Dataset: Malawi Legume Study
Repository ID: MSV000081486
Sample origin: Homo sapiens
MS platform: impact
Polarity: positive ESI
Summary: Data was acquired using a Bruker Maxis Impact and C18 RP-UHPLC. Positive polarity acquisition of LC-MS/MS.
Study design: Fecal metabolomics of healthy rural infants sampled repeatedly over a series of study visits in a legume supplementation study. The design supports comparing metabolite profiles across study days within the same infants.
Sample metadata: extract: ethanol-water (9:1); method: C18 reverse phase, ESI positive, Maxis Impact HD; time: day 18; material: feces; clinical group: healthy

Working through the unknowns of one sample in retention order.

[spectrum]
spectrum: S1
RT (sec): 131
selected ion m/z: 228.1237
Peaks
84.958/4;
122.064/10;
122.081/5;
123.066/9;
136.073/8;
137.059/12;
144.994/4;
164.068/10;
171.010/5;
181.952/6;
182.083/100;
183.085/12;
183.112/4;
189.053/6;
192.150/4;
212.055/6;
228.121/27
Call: Tentative composition C11H18NO4+. Much of the strong signal is not assigned to this ion.

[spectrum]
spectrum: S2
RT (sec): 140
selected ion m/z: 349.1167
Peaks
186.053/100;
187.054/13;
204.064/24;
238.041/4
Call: Tentative formulas, best first: C13H22N2O7P+ (score 0.17, explains 68%); C18H16F3N2O2+ (score 0.13, explains 69%). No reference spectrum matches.

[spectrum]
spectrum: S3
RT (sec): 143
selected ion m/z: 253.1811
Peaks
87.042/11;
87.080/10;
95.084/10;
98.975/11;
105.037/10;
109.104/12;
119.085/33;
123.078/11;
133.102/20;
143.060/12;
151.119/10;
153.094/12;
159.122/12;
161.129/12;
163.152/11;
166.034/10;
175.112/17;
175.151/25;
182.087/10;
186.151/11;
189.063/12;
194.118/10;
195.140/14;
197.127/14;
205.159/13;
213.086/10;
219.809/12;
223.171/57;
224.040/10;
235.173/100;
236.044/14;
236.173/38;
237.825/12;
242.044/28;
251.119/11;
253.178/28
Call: Tentative composition C15H25O3+. Much of the strong signal is not assigned to this ion.
